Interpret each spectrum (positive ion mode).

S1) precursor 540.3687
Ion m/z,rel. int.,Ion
119.086,9,C9H11+
120.080,53,C8H10N+
121.084,9,
145.102,11,
166.088,51,
167.089,8,
185.132,8,C14H17+
201.168,8,
225.161,9,
297.222,9,C21H29O+
321.260,16,
339.267,46,C24H35O+
504.347,100,C33H46NO3+ (2 H2O lost)
505.346,24,
Call: Likely Phenylalanine conjugated chenodeoxycholic acid, CC(CCC(=O)NC(Cc1ccccc1)C(=O)O)C1CCC2C3C(O)CC4CC(O)CCC4(C)C3CCC12C or a close isomer (C33H49NO5, [M+H]+). Class: Steroids and steroid derivatives. A better scan would help confirm this. Confidence 0.72. RT = 4.5 min.
Chance of each structure for C33H49NO5 [M+H]+: 6% Phe-DCA, CC(CCC(=O)NC(Cc1ccccc1)C(=O)O)C1CCC2C3CCC4CC(O)CCC4(C)C3CC(O)C12C; 5% Phenylalanine conjugated chenodeoxycholic acid, CC(CCC(=O)NC(Cc1ccccc1)C(=O)O)C1CCC2C3C(O)CC4CC(O)CCC4(C)C3CCC12C; 89% something else

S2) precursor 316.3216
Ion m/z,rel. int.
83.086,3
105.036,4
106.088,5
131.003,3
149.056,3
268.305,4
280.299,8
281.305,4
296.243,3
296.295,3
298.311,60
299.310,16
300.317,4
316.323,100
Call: Formula candidates: C19H42NO2+ (43% of fragment height). Top candidate: [M+H]+ of C19H41NO2. Under C19H42NO2+: peaks explained: 298.311 C19H40NO+, 280.299 C19H38N+, 83.086 C6H11+. Losses from the precursor: H2O to 298.311, 2 H2O to 280.299. RT = 4.8 min

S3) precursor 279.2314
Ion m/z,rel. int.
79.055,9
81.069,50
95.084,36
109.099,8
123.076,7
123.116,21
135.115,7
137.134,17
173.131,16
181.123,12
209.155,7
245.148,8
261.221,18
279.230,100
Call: The ion is C18H31O2+. RT = 4.7 min

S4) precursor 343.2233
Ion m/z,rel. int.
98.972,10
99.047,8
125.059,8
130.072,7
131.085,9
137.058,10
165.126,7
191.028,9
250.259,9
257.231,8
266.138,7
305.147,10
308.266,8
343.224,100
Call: Best ion formula, uncertain: C20H32NaO3+. A better scan would help confirm this. RT = 4.7 min

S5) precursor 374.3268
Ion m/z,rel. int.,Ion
95.085,4,C7H11+
199.146,3,
255.232,100,C16H31O2+ (C5H13NO2 lost)
256.233,16,
275.136,3,
357.281,4,
374.325,62,C21H44NO4+ (precursor)
Call: Best ion formula, uncertain: C21H44NO4+. A better scan would help confirm this. Confidence 0.88. RT = 4.4 min

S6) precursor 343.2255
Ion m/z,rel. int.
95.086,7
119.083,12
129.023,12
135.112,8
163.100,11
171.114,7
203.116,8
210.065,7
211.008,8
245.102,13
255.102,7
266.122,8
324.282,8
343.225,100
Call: Best ion formula, uncertain: C20H32NaO3+. A better scan would help confirm this. RT = 4.7 min

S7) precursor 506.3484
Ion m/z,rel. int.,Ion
84.045,8,C4H6NO+
102.055,5,C4H8NO2+
107.086,3,
130.049,13,C5H8NO3+
135.116,7,C10H15+
148.060,60,C5H10NO4+
163.148,4,C12H19+
323.272,11,C24H35+ (C5H13NO6 lost)
341.283,19,C24H37O+ (C5H11NO5 lost)
470.333,4,
488.336,100,C29H46NO5+ (H2O lost)
489.342,29,
490.346,5,
506.348,9,C29H48NO6+ (precursor)
Call: Tentatively glutamylolithocholic acid, CC(CCC(=O)NC(CCC(=O)O)C(=O)O)C1CCC2C3CCC4CC(O)CCC4(C)C3CCC12C (C29H47NO6, [M+H]+). Confidence 0.67. RT = 4.1 min.
Chance of each structure for C29H47NO6 [M+H]+: 67% glutamylolithocholic acid, CC(CCC(=O)NC(CCC(=O)O)C(=O)O)C1CCC2C3CCC4CC(O)CCC4(C)C3CCC12C; 3% CC(=O)OC1CCC2(C)C(CCC3C2CCC2(C)C(C(C)CCC(=O)NC(CO)C(=O)O)CCC32)C1 (in silico); 30% something else

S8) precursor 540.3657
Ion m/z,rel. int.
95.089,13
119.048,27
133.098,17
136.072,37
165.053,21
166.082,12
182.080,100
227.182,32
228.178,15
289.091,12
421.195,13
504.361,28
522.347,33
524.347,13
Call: Ion C33H50NO5+, likely [M+H]+ of C33H49NO5; structure open. RT = 4.5 min

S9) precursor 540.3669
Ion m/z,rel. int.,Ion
120.080,21,C8H10N+
136.075,5,C8H10NO+
166.087,34,
182.080,15,C9H12NO3+
321.258,5,C24H33+
339.268,19,C24H35O+
340.266,5,
504.347,100,C33H46NO3+ (2 H2O lost)
505.353,29,
506.343,8,
522.355,28,C33H48NO4+ (H2O lost)
523.353,9,
537.246,7,
538.253,6,
Call: Likely Phe-DCA, CC(CCC(=O)NC(Cc1ccccc1)C(=O)O)C1CCC2C3CCC4CC(O)CCC4(C)C3CC(O)C12C or a close isomer (C33H49NO5, [M+H]+). Class: Steroids and steroid derivatives. Confidence 0.89. RT = 4.5 min

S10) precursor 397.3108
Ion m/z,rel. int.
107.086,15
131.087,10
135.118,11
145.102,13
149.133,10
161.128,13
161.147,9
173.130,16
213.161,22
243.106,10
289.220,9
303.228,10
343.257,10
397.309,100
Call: Best ion formula, uncertain: C27H41O2+. RT = 4.3 min

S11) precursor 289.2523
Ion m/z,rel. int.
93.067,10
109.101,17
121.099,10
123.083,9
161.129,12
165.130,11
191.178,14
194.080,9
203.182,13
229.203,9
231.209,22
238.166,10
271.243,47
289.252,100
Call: The ion is C20H33O+. RT = 4.9 min

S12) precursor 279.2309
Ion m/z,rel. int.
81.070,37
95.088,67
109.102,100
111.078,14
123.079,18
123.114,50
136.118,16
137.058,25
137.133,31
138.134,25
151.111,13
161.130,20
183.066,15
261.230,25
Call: Small ions: 137.133 C10H17+, 109.102 C8H13+, 81.070 C6H9+. RT = 4.6 min

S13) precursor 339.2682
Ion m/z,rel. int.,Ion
93.071,19,C7H9+
121.096,12,
131.091,13,
133.101,29,C10H13+
145.098,13,
147.116,17,C11H15+ (C13H20O lost)
159.115,21,
187.145,19,
201.164,19,C15H21+ (C9H14O lost)
211.138,23,
241.197,14,
321.259,94,C24H33+ (H2O lost)
322.263,19,
339.269,100,C24H35O+ (precursor)
Call: Best ion formula, uncertain: C24H35O+. Confidence 0.60. RT = 4.2 min.
Chance of each structure for C24H34O [M+H]+: 12% CC12CCC3C(CCC4CC(=C5C=CC=C5)CCC43C)C1CCC2O; 4% C=C1CC2(C)C(CCC23OCCC3=CC)C2CCC3=CCCCC3C12; 84% something else

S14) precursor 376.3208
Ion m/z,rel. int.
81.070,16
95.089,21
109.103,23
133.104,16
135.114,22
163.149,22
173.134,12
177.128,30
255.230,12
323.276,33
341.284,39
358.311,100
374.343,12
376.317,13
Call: The ion is C24H42NO2+. A better scan would help confirm this. RT = 4.5 min

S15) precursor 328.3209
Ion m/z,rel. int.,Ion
81.070,6,C6H9+
83.089,7,
95.080,5,
111.116,6,C8H15+
123.078,4,
125.134,4,
149.082,4,
149.136,6,
266.286,6,
280.301,7,C19H38N+ (CH4O2 lost)
292.298,9,C20H38N+ (2 H2O lost)
310.312,100,C20H40NO+ (H2O lost)
311.318,27,
328.320,28,C20H42NO2+ (precursor)
Call: Ion C20H42NO2+, likely [M+H]+ of C20H41NO2; structure open. A better scan would help confirm this. Confidence 0.71. RT = 4.8 min

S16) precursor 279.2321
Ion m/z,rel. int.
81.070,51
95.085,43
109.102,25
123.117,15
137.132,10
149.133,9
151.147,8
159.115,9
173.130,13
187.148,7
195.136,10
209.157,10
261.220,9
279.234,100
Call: Formula candidates: C18H31O2+ (66% of fragment height). Under C18H31O2+: assigned ions: 261.220 C18H29O+, 151.147 C11H19+, 149.133 C11H17+, 137.132 C10H17+, 123.117 C9H15+, 109.102 C8H13+, 95.085 C7H11+, 81.070 C6H9+. Losses from the precursor: H2O to 261.220. RT = 4.8 min

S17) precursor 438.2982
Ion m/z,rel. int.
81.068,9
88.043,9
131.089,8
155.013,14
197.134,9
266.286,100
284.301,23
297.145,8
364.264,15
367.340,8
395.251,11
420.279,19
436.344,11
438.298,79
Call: The ion is C21H45NO6P+. A better scan would help confirm this. RT = 4.9 min

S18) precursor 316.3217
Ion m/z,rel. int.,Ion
81.070,12,C6H9+
95.086,6,C7H11+
111.116,6,C8H15+
123.116,6,C9H15+ (C10H27NO2 lost)
149.057,10,
171.119,14,
193.167,7,
245.131,6,
268.295,16,
280.301,14,C19H38N+ (2 H2O lost)
298.310,100,C19H40NO+ (H2O lost)
299.316,23,
300.316,9,
316.319,76,C19H42NO2+ (precursor)
Call: Ion C19H42NO2+, likely [M+H]+ of C19H41NO2; structure open. Confidence 0.76. RT = 4.8 min

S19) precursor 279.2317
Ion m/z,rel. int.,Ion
81.068,35,
95.085,39,C7H11+ (C11H20O2 lost)
109.100,22,C8H13+ (C10H18O2 lost)
123.117,32,C9H15+ (C9H16O2 lost)
135.124,7,
137.132,17,C10H17+ (C8H14O2 lost)
163.146,12,
167.109,8,
181.124,8,
191.141,7,C13H19O+ (C5H12O lost)
195.137,10,C12H19O2+ (C6H12 lost)
209.154,11,C13H21O2+ (C5H10 lost)
243.209,9,C18H27+ (2 H2O lost)
279.232,100,C18H31O2+ (precursor)
Call: The ion is C18H31O2+. Class: Fatty Acyls. Confidence 1.00. RT = 4.8 min

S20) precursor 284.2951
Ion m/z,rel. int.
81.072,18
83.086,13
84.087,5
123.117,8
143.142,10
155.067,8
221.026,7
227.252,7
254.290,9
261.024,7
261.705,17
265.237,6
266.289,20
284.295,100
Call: The ion is C18H38NO+. RT = 4.6 min

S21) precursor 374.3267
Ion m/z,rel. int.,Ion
255.232,92,C16H31O2+ (C5H13NO2 lost)
256.233,14,
257.236,3,
374.326,100,C21H44NO4+ (precursor)
Call: Likely bis(2-hydroxyethyl)-methyl-(2-tetradecanoyloxyethyl)azanium, CCCCCCCCCCCCCC(=O)OCC[N+](C)(CCO)CCO or a close isomer (C21H44NO4, [M]+). Confidence 0.72. RT = 4.4 min.
Chance of each structure for C21H44NO4 [M]+: 72% bis(2-hydroxyethyl)-methyl-(2-tetradecanoyloxyethyl)azanium, CCCCCCCCCCCCCC(=O)OCC[N+](C)(CCO)CCO; 28% something else

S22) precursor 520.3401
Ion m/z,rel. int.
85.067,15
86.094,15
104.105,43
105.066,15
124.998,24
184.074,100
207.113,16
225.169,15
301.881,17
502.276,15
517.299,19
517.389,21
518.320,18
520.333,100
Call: No confident match or formula. RT = 4.6 min

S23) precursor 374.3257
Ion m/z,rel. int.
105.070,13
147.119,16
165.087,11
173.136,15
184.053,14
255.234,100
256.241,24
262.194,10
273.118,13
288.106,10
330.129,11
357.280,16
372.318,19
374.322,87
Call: Best ion formula, uncertain: C21H44NO4+. A better scan would help confirm this. RT = 4.5 min

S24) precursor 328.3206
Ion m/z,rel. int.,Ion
79.055,10,C6H7+
81.059,9,
86.061,6,C4H8NO+
149.135,9,
165.170,12,
226.071,6,
233.228,7,
249.248,8,
286.268,6,
292.300,9,C20H38N+ (2 H2O lost)
310.311,100,C20H40NO+ (H2O lost)
311.277,6,
311.310,35,
328.319,37,C20H42NO2+ (precursor)
Call: Ion C20H42NO2+, likely [M+H]+ of C20H41NO2; structure open. Confidence 0.90. RT = 4.7 min

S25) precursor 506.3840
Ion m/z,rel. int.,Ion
86.100,8,
109.100,7,C8H13+
119.086,7,
132.100,24,
133.101,11,
215.182,6,
229.157,7,C16H21O+
339.267,22,
470.360,100,C30H48NO3+ (2 H2O lost)
471.362,29,
472.360,10,
488.375,14,C30H50NO4+ (H2O lost)
489.365,7,
503.355,6,
Call: [M+H]+ of C30H51NO5; a weak lead is leucinodeoxycholic acid, CC(C)CC(NC(=O)CCC(C)C1CCC2C3CCC4CC(O)CCC4(C)C3CC(O)C12C)C(=O)O or something close to it. Class: Steroids and steroid derivatives. Confidence 0.51. RT = 4.4 min.
Chance of each structure for C30H51NO5 [M+H]+: 43% leucinodeoxycholic acid, CC(C)CC(NC(=O)CCC(C)C1CCC2C3CCC4CC(O)CCC4(C)C3CC(O)C12C)C(=O)O; 7% Ile-DCA, CCC(C)C(NC(=O)CCC(C)C1CCC2C3CCC4CC(O)CCC4(C)C3CC(O)C12C)C(=O)O; 50% something else

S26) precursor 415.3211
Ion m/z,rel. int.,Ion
131.085,3,
145.101,9,C11H13+
159.115,4,
199.149,3,
213.163,5,C16H21+
241.195,4,C18H25+ (C9H18O3 lost)
287.198,4,
289.217,4,C19H29O2+ (C8H14O lost)
379.298,3,
397.310,100,C27H41O2+ (H2O lost)
398.313,32,
415.321,23,C27H43O3+ (precursor)
Call: Likely trihydroxycholestanoic acid, CC(CCCC(C)C1CCC2C3C(O)CC4CC(O)CCC4(C)C3CC(O)C12C)C(=O)O or a close isomer (C27H46O5, [M+H-2H2O]+). Class: Steroids and steroid derivatives. Confidence 0.78. RT = 4.3 min.
Chance of each structure for C27H46O5 [M+H-2H2O]+: 22% trihydroxycholestanoic acid, CC(CCCC(C)C1CCC2C3C(O)CC4CC(O)CCC4(C)C3CC(O)C12C)C(=O)O; 4% CC(CCCC(C)C1CC(O)C2C3C(O)CC4CC(O)CCC4(C)C3CCC12C)C(=O)O; 3% CCC1C(O)C2C(CC(O)C3(C)C(C(C)CC(C)C(=O)O)CCC23)C2(C)CCC(O)CC12; 71% something else

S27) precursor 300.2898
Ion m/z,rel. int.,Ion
81.075,5,
98.100,5,
123.116,9,C9H15+ (C9H23NO2 lost)
125.113,6,
137.133,7,C10H17+ (C8H21NO2 lost)
144.981,5,
199.075,6,
207.002,7,
216.022,6,
263.227,6,
280.255,6,
282.278,100,C18H36NO+ (H2O lost)
283.291,12,
284.289,12,
Call: Ion C18H38NO2+, likely [M+H]+ of C18H37NO2; structure open. Confidence 0.77. RT = 4.5 min.
Chance of each structure for C18H37NO2 [M+H]+: 10% 3-dehydro-sphinganine, CCCCCCCCCCCCCCCC(=O)C(N)CO; 90% something else

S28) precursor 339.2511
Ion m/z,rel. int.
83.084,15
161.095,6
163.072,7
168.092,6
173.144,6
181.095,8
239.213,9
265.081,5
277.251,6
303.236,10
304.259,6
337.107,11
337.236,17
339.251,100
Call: Best ion formula, uncertain: C18H36NaO4+. A better scan would help confirm this. RT = 4.3 min

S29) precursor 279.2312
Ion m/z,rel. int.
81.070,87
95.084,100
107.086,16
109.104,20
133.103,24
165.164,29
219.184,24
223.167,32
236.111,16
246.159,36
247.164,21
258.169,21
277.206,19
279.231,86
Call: The ion is C18H31O2+. Much of the strong signal is not assigned to this ion. RT = 4.5 min

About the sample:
Source: Homo sapiens
Mass spectrometer: maXis
Material: feces
Method: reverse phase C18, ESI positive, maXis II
Clinical group: healthy
Extract: methanol-water (1:1)
Title: twin study
Tags: fecal, NAFLD, twins
MassIVE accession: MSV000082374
